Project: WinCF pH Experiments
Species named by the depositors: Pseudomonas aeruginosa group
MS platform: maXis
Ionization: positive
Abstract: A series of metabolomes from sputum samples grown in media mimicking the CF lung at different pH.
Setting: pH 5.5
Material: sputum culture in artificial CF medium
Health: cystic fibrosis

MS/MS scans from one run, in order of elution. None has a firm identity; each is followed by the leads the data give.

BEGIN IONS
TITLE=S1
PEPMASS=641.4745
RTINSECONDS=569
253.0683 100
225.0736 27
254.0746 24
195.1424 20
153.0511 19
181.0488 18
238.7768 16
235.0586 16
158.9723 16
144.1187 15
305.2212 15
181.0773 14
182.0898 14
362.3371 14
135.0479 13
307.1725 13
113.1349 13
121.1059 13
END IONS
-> Tentative composition C35H65N2O8+. This ion alone may not settle the call.

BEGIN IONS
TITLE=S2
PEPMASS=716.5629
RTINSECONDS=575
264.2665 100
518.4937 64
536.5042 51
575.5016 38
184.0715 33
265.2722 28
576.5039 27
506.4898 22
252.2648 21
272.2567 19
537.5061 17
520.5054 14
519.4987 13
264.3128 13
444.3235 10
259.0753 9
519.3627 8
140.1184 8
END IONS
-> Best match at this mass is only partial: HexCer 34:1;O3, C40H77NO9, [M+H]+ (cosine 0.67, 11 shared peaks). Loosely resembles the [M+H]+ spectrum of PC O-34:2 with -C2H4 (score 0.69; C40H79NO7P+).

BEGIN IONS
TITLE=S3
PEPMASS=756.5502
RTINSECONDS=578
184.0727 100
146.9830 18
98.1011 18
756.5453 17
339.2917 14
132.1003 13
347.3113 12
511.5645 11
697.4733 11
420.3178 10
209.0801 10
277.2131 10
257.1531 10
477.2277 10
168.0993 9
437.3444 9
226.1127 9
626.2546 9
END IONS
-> Tentative composition C42H79NO8P+.
Peak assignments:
m/z 146.9830 C4H4O4P+
m/z 184.0727 C5H15NO4P+
m/z 209.0801 C11H13O4+
m/z 257.1531 C17H21O2+
m/z 339.2917 C24H37N+•
m/z 756.5453 C42H79NO8P+ precursor

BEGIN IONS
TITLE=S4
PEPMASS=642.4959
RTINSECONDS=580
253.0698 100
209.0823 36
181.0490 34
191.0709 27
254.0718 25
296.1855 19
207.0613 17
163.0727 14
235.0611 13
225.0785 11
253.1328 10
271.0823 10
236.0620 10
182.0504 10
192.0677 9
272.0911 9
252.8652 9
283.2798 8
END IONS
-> Not annotated.

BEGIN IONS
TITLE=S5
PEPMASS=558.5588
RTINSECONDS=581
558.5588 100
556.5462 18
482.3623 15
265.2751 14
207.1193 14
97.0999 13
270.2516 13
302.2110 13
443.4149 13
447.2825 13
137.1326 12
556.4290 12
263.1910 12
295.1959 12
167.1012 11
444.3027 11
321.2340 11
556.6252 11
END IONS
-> Tentative composition C36H73NNaO+. This ion alone may not settle the call.

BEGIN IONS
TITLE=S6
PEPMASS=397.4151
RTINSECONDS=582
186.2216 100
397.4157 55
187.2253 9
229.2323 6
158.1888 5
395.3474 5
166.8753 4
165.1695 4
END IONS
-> Tentative composition C25H53N2O+.
Peak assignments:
m/z 186.2216 C12H28N+
m/z 397.4157 C25H53N2O+ precursor
Possible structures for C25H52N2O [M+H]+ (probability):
1,3-didodecylurea, CCCCCCCCCCCCNC(=O)NCCCCCCCCCCCC, p=18%
something else, p=82%

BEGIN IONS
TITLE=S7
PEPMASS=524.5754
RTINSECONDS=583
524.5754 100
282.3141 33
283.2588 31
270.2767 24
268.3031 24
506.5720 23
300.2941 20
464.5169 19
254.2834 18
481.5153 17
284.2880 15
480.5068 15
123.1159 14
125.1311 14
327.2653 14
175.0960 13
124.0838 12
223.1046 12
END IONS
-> Tentative composition C35H74NO+. Much of the strong signal is not assigned to this ion.

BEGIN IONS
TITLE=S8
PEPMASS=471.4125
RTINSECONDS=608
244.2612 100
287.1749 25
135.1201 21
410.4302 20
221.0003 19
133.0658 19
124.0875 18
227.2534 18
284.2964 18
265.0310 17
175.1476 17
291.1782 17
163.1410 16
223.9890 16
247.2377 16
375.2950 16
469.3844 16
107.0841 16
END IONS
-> No annotation.

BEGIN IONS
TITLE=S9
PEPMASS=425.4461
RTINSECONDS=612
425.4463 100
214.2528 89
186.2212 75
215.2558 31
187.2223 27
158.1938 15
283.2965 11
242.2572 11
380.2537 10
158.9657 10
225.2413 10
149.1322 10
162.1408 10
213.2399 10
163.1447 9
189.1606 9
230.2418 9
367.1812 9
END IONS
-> Tentative composition C27H57N2O+.

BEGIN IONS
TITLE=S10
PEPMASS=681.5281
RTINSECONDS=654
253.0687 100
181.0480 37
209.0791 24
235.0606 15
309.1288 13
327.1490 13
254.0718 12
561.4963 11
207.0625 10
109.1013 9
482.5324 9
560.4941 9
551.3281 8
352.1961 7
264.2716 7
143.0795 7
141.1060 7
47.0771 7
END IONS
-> Tentative composition C40H73O8+. This ion alone may not settle the call.

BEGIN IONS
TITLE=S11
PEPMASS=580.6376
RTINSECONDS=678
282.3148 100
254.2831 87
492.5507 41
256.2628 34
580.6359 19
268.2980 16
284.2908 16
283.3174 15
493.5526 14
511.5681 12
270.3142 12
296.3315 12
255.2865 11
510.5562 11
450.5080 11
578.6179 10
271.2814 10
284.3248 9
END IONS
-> Tentative composition C39H82NO+.
Peak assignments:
m/z 254.2831 C17H36N+
m/z 256.2628 C16H34NO+
m/z 268.2980 C18H38N+
m/z 270.3142 C18H40N+
m/z 282.3148 C19H40N+
m/z 296.3315 C20H42N+
m/z 492.5507 C34H70N+ loss of C5H12O
m/z 580.6359 C39H82NO+ precursor

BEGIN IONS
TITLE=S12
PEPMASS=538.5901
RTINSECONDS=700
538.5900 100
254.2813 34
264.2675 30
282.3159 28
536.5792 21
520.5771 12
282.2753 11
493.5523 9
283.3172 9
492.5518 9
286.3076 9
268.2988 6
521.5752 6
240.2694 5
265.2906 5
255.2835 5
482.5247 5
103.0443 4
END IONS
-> Tentative composition C36H76NO+. This scan alone may not settle the call.

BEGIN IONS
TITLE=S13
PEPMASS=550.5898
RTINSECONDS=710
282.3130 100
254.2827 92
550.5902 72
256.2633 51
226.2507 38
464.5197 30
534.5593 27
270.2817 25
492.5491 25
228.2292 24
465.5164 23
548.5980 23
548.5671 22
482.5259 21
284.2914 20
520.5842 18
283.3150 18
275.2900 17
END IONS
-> Neutral losses: C5H8 to 482.5259.

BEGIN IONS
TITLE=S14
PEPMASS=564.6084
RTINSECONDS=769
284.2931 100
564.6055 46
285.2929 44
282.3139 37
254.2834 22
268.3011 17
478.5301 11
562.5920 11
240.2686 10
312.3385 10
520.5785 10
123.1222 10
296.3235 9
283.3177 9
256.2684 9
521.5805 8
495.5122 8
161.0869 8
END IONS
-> Tentative composition C38H78NO+.
Peak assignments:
m/z 240.2686 C16H34N+
m/z 254.2834 C17H36N+
m/z 268.3011 C18H38N+
m/z 282.3139 C19H40N+
m/z 284.2931 C18H38NO+
m/z 520.5785 C36H74N+ loss of C2H4O
m/z 564.6055 C38H78NO+ precursor

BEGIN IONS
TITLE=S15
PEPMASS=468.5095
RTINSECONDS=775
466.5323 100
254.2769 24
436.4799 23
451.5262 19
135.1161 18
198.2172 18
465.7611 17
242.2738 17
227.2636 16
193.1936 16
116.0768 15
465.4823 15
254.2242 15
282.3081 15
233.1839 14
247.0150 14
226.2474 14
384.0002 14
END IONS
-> Small ions: 135.1161 C10H15+.
